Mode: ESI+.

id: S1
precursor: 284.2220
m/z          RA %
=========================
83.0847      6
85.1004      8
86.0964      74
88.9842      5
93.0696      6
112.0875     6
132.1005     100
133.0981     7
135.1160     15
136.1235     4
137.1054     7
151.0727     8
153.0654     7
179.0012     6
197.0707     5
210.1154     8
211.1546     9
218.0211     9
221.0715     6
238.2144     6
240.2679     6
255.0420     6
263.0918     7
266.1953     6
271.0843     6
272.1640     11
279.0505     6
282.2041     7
C16H30NO3+; most likely C16H29NO3 as [M+H]+. No structure assigned. Class: Carboxylic acids and derivatives. Observed at 4.1 min.
Assigned peaks: 83.0847 = C6H11+; 85.1004 = C6H13+; 86.0964 = C5H12N+; 93.0696 = C7H9+; 132.1005 = C6H14NO2+; 135.1160 = C10H15+; 238.2144 = C15H28NO+ (CH2O2 lost)

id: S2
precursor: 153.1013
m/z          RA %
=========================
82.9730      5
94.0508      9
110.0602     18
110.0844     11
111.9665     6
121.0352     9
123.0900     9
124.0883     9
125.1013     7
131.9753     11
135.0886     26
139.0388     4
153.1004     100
The ion is C8H13N2O+. A better scan would help confirm this. Observed at 4.1 min.

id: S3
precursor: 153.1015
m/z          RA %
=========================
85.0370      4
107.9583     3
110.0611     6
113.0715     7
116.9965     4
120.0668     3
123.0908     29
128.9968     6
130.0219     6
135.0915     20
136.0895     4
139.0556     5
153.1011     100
C8H13N2O+; most likely C8H12N2O as [M+H]+. No structure assigned. A better scan would help confirm this. Observed at 4.1 min.
Candidates for C8H12N2O [M+H]+, with the chance of each: 2-(3,6-dimethylpyrazin-2-yl)ethanol, Cc1cnc(C)c(CCO)n1 (30%); 2-(5,6-dimethylpyrazin-2-yl)ethanol, Cc1ncc(CCO)nc1C (6%); Cc1cnc(CCO)c(C)n1 (in silico) (5%); other (59%)
Assigned peaks: 113.0715 = C5H9N2O+ (C3H4 lost); 123.0908 = C7H11N2+ (CH2O lost); 135.0915 = C8H11N2+ (H2O lost); 153.1011 = C8H13N2O+ (precursor)

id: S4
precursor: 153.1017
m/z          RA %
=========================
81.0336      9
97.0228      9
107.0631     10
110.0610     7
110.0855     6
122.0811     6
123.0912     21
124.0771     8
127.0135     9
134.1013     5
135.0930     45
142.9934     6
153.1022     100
The ion is C8H13N2O+. A better scan would help confirm this. Observed at 4.1 min.

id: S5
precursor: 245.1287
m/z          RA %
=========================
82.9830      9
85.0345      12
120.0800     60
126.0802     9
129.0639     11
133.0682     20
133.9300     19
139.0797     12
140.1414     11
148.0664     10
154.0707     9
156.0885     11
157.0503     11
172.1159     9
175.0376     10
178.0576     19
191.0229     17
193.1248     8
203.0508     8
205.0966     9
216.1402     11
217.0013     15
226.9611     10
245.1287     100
C14H17N2O2+; most likely C14H16N2O2 as [M+H]+. No structure assigned. Observed at 4.1 min.

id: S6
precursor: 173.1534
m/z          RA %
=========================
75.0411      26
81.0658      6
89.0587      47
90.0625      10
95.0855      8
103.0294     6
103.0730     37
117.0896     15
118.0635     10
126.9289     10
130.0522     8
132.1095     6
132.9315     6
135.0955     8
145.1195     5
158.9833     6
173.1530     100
C10H21O2+; most likely C10H20O2 as [M+H]+. No structure assigned. Observed at 4.2 min.

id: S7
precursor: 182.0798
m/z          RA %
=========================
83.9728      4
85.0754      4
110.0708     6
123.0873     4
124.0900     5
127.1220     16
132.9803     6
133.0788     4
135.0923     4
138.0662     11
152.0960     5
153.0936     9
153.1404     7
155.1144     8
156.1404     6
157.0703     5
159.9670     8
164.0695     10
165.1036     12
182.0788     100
Ion formula probably C9H12NO3+. A better scan would help confirm this. Observed at 4.3 min.

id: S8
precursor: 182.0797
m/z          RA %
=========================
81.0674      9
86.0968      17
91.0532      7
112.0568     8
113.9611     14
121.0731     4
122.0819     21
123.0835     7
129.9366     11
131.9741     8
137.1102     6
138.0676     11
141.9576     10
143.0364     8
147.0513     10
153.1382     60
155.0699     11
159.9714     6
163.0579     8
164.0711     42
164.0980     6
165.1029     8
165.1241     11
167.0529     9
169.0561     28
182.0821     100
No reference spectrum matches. No formula scored well. By mass alone: 86.0968 C5H12N+. Possible markers: 86.0968 (leucine or isoleucine immonium). Observed at 4.3 min.

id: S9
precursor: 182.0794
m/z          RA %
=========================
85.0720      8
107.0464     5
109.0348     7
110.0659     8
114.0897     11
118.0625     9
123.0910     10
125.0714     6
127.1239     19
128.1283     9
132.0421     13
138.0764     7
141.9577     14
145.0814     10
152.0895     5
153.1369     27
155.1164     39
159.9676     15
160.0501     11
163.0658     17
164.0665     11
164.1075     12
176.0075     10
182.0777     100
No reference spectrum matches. No formula scored well. Mass differences fit CH2O2 + H2O to 118.0625, C2H5NO2 to 107.0464. By mass alone: 125.0714 C6H9N2O+. Observed at 4.3 min.

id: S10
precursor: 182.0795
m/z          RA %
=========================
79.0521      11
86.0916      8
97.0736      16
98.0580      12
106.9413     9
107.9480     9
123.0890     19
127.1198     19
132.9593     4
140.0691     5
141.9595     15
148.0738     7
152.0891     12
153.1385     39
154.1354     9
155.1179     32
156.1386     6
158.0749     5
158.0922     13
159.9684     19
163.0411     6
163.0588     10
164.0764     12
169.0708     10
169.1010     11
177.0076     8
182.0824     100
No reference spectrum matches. No formula scored well. Mass differences fit C2H2O to 140.0691. Observed at 4.4 min.

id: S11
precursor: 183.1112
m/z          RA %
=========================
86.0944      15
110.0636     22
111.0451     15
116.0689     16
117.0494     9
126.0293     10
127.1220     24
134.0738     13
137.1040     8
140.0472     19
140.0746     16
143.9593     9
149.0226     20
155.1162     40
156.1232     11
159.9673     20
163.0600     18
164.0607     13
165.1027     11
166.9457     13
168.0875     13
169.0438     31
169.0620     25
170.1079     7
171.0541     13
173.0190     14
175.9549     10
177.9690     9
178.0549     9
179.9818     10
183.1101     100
Ion formula probably C9H15N2O2+. A better scan would help confirm this. Observed at 4.4 min.

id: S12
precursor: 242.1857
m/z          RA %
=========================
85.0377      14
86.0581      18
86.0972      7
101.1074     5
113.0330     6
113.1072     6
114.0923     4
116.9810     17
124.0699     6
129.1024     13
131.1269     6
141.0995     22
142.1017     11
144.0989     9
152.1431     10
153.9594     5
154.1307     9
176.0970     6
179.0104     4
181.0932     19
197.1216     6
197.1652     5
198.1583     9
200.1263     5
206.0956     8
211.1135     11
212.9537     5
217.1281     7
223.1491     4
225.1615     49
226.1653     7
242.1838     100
Ion formula probably C12H24N3O2+. A better scan would help confirm this. Observed at 4.4 min.

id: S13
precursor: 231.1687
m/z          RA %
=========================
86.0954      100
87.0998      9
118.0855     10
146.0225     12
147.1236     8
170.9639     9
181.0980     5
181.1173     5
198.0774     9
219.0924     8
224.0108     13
C11H23N2O3+; most likely C11H22N2O3 as [M+H]+. No structure assigned. Class: Carboxylic acids and derivatives. Observed at 4.4 min.
Candidates for C11H22N2O3 [M+H]+, with the chance of each: Leucylvaline, CC(C)CC(N)C(=O)NC(C(=O)O)C(C)C (12%); other (88%)
Assigned peaks: 86.0954 = C5H12N+; 118.0855 = C5H12NO2+

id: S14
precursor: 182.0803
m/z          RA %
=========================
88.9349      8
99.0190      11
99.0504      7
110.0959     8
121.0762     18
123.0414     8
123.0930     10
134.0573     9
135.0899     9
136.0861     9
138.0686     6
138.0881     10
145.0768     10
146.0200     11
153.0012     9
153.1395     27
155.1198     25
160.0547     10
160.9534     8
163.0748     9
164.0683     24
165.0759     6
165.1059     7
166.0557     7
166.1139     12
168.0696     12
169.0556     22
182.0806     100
Ion formula probably C9H12NO3+. Observed at 4.4 min.

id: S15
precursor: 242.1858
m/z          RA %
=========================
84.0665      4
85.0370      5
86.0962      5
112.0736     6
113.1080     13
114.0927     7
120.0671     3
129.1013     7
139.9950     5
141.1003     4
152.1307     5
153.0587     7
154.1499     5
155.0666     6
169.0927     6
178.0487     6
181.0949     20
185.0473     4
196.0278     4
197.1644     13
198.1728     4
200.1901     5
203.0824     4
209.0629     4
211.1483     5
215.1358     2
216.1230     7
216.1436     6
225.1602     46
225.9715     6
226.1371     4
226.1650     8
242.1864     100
Ion formula probably C12H24N3O2+. A better scan would help confirm this. Observed at 4.4 min.

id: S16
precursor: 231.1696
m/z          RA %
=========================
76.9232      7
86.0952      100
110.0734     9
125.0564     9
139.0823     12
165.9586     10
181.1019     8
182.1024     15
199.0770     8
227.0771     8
Tentatively ValylIsoleucine, CCC(C)C(NC(=O)C(N)C(C)C)C(=O)O or a related isomer (C11H22N2O3, [M+H]+). A better scan would help confirm this. Observed at 4.5 min.
Assigned peaks: 86.0952 = C5H12N+

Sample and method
Organism or sample type: Raoultella ornithinolytica
MS platform: maXis 4G
Extract: solid-phase extraction, methanol eluate
Material: culture supernatant
Medium: tryptic soy broth
Data set: AMG Bloom Attack
